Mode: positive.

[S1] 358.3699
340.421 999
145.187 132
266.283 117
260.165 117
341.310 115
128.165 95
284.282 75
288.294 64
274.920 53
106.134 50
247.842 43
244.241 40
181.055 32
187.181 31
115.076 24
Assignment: Best ion formula, uncertain: C22H48NO2+. Some main peaks are unassigned, so the spectrum may be mixed. RT = 902 s

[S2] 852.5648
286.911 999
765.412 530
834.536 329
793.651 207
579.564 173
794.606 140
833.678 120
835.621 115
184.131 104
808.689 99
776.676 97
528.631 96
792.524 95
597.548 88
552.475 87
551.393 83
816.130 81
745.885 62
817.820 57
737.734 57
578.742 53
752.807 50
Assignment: Best ion formula, uncertain: C48H79NNaO10+. Another ion of the same compound would help confirm this. Some main peaks are unassigned, so the spectrum may be mixed. RT = 904 s

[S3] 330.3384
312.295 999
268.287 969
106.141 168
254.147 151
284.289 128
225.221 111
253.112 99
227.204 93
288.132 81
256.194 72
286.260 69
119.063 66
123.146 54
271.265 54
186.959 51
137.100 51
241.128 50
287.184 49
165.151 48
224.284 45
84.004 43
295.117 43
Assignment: Best ion formula, uncertain: C20H44NO2+. Some main peaks are unassigned, so the spectrum may be mixed. RT = 906 s

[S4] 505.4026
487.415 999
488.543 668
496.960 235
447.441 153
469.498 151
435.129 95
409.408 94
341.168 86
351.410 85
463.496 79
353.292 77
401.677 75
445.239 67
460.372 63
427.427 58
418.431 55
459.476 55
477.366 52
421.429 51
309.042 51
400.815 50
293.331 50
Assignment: Best ion formula, uncertain: C30H53N2O4+. A better scan would help confirm this. Some main peaks are unassigned, so the spectrum may be mixed. RT = 907 s

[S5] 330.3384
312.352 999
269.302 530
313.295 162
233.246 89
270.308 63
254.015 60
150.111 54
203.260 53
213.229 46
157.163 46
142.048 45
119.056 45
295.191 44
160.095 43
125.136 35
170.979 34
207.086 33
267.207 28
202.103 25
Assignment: Ion formula C20H44NO2+; adduct and structure open. Some main peaks are unassigned, so the spectrum may be mixed. RT = 916 s

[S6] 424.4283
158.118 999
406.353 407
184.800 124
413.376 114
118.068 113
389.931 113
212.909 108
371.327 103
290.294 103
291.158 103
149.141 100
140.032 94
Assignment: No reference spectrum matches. No confident formula. Small ions: 158.118 C8H16NO2+, 149.141 C5H17N4O+. RT = 919 s

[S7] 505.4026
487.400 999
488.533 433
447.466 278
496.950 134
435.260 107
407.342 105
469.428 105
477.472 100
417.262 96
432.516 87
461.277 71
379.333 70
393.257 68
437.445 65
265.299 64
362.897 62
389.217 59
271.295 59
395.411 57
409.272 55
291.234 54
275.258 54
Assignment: Best ion formula, uncertain: C30H53N2O4+. A better scan would help confirm this. Some main peaks are unassigned, so the spectrum may be mixed. RT = 920 s

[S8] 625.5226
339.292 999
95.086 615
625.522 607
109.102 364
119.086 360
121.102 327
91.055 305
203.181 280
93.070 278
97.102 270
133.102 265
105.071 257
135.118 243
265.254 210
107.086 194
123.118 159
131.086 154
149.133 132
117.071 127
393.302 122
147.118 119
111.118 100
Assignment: Best ion formula, uncertain: C41H69O4+. RT = 920 s.
Fragment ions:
  91.055: C7H7+
  93.070: C7H9+
  95.086: C7H11+
  97.102: C7H13+
  105.071: C8H9+
  107.086: C8H11+
  109.102: C8H13+
  111.118: C8H15+
  117.071: C9H9+
  119.086: C9H11+
  121.102: C9H13+
  123.118: C9H15+
  131.086: C10H11+
  133.102: C10H13+
  135.118: C10H15+
  147.118: C11H15+
  149.133: C11H17+
  203.181: C15H23+
  265.254: C18H33O+
  339.292: C21H39O3+
  393.302: C24H41O4+
  625.522: C41H69O4+ precursor

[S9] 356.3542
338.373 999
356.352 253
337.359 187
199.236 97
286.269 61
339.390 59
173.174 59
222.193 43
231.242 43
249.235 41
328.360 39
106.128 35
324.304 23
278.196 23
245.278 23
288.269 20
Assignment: Best ion formula, uncertain: C22H46NO2+. Some main peaks are unassigned, so the spectrum may be mixed. RT = 921 s

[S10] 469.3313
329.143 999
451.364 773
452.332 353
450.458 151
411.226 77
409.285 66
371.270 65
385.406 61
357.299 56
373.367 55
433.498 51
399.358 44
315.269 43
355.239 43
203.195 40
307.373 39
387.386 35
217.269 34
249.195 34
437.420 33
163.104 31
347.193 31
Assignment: Best ion formula, uncertain: C28H46NaO4+. A better scan would help confirm this. Some main peaks are unassigned, so the spectrum may be mixed. RT = 922 s

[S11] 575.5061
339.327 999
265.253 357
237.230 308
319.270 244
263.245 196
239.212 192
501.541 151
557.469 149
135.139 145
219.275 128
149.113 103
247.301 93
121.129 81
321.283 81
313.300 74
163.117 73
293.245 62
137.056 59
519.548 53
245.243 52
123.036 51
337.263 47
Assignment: Best ion formula, uncertain: C37H67O4+. Some main peaks are unassigned, so the spectrum may be mixed. RT = 923 s

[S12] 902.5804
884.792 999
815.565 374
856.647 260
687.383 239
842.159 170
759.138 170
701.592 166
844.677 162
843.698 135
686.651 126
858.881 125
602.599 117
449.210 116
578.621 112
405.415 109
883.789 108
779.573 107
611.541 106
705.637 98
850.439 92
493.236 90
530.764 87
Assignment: Best ion formula, uncertain: C47H85NO13P+. RT = 925 s

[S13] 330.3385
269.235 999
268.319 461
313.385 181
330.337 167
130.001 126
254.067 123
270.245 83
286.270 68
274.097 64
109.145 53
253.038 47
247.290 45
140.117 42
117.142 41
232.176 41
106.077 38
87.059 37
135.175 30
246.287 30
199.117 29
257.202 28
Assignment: Best ion formula, uncertain: C20H44NO2+. Some main peaks are unassigned, so the spectrum may be mixed. RT = 926 s

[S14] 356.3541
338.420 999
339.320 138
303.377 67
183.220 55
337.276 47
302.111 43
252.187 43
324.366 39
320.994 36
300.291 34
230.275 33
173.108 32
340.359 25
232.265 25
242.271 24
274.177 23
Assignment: Ion formula C22H46NO2+; adduct and structure open. Some main peaks are unassigned, so the spectrum may be mixed. RT = 930 s

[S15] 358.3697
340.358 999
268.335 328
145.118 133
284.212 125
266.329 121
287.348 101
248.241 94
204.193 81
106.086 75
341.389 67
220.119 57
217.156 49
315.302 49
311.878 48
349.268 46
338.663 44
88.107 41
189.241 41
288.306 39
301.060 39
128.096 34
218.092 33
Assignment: Ion formula C22H48NO2+; adduct and structure open. RT = 931 s

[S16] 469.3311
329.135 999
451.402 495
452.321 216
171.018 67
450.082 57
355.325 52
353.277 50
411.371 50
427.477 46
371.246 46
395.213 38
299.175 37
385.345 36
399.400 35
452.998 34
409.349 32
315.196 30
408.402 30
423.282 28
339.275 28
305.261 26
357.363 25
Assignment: Best ion formula, uncertain: C28H46NaO4+. A better scan would help confirm this. Some main peaks are unassigned, so the spectrum may be mixed. RT = 932 s

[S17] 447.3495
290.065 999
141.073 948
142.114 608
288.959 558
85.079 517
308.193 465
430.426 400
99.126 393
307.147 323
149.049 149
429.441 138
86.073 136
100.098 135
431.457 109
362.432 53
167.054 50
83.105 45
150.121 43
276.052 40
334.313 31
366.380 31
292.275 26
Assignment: Ion formula C28H47O4+; adduct and structure open. A better scan would help confirm this. Some main peaks are unassigned, so the spectrum may be mixed. RT = 933 s

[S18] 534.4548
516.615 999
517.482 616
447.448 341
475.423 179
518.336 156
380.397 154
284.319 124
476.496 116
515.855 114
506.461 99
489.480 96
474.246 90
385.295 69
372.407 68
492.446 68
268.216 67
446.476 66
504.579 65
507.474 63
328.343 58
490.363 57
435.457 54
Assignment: Best ion formula, uncertain: C33H60NO4+. A better scan would help confirm this. Some main peaks are unassigned, so the spectrum may be mixed. RT = 933 s

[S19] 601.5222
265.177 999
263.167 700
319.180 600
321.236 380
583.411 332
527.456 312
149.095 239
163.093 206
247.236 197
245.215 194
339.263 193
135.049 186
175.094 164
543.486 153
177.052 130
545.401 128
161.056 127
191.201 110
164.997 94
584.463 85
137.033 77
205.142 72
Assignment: Best ion formula, uncertain: C39H69O4+. A better scan would help confirm this. Some main peaks are unassigned, so the spectrum may be mixed. RT = 934 s

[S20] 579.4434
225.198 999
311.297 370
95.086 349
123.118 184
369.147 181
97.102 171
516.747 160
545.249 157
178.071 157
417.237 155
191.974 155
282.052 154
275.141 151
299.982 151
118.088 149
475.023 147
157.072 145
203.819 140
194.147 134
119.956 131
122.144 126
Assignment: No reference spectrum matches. No confident formula. Small ions: 123.118 C9H15+, 97.102 C7H13+, 95.086 C7H11+. RT = 936 s

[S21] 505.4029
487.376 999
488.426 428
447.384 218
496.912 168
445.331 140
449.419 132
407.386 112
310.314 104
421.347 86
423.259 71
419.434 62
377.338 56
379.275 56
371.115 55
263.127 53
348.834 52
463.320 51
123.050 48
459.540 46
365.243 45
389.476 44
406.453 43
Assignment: Best ion formula, uncertain: C30H53N2O4+. A better scan would help confirm this. Some main peaks are unassigned, so the spectrum may be mixed. RT = 938 s

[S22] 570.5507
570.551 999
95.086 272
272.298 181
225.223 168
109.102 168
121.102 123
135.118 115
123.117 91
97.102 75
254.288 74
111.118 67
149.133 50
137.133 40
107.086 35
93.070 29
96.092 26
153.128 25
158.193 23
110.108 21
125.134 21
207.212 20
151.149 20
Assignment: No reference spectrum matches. No confident formula. Small ions: 153.128 C10H17O+, 151.149 C11H19+, 149.133 C11H17+, 137.133 C10H17+, 135.118 C10H15+, 125.134 C9H17+, 123.117 C9H15+, 121.102 C9H13+, 111.118 C8H15+, 109.102 C8H13+, 107.086 C8H11+, 97.102 C7H13+, 95.086 C7H11+, 93.070 C7H9+. RT = 938 s

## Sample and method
Source: Homo sapiens
Mass spectrometer: LTQ Orbitrap Velos
Sample metadata: time: 48 h; material: cells; treatment: viral protein NSP9 plasmid; strain: HEK293T
Dataset: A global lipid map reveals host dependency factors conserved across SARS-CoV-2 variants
